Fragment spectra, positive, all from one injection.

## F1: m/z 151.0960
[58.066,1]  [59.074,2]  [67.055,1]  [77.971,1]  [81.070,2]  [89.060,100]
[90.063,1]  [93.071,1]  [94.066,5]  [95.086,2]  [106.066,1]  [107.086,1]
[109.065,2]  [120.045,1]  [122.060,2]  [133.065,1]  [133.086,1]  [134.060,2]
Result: Fragments with one fitting formula: 89.060 C4H9O2+. Observed at 107 s.

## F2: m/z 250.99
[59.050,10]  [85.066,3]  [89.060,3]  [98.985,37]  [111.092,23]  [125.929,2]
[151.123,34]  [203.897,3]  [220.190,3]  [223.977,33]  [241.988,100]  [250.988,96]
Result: Reads as inorganic or metal-containing ion. Observed at 108 s.

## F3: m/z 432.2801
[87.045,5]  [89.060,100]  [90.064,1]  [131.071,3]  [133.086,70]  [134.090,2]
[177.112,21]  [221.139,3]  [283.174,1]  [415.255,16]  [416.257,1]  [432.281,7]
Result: Fragments with one fitting formula: 89.060 C4H9O2+, 87.045 C4H7O2+. Observed at 112 s.

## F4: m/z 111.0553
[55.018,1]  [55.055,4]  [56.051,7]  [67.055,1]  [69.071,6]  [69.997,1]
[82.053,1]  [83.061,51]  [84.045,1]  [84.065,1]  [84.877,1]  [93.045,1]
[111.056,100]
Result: Fragments with one fitting formula: 83.061 C4H7N2+, 56.051 C3H6N+, 55.055 C4H7+. Observed at 112 s.

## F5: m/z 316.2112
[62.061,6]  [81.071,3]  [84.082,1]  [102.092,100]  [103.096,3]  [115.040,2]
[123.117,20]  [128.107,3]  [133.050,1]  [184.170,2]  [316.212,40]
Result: Fragments with one fitting formula: 123.117 C9H15+, 102.092 C5H12NO+, 62.061 C2H8NO+. Observed at 113 s.

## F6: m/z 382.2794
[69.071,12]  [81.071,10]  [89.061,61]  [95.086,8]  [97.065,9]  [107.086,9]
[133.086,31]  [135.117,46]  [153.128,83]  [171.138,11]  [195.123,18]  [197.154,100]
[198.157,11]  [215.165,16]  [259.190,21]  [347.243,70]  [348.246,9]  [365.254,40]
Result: Fragments with one fitting formula: 135.117 C10H15+, 107.086 C8H11+, 97.065 C6H9O+, 95.086 C7H11+, 89.061 C4H9O2+, 81.071 C6H9+, 69.071 C5H9+. Observed at 114 s.

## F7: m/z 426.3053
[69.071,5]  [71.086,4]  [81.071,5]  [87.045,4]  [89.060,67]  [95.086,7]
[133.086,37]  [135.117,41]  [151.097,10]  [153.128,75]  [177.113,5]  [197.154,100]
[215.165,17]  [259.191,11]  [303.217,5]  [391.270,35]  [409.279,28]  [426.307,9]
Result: Fragments with one fitting formula: 135.117 C10H15+, 95.086 C7H11+, 89.060 C4H9O2+, 69.071 C5H9+. Observed at 114 s.

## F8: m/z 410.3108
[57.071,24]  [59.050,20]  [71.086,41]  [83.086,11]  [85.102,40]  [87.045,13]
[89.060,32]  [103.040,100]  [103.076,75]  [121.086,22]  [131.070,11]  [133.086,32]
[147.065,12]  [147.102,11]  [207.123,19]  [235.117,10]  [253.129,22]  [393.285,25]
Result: Fragments with one fitting formula: 121.086 C5H13O3+, 103.076 C5H11O2+, 103.040 C4H7O3+, 89.060 C4H9O2+, 87.045 C4H7O2+, 85.102 C6H13+, 83.086 C6H11+, 71.086 C5H11+, 59.050 C3H7O+, 57.071 C4H9+. Observed at 116 s.

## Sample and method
Sample origin: Microbacterium_sp
Instrument: Q Exactive
Preparation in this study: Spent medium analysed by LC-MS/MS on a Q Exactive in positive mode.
This injection: material: spent medium; strain: URHA0036; treatment: bacterial isolate incubation in plant exudates; method: Q Exactive, positive mode, LC-MS/MS
Data set: Avena isolates exudates uptake
MassIVE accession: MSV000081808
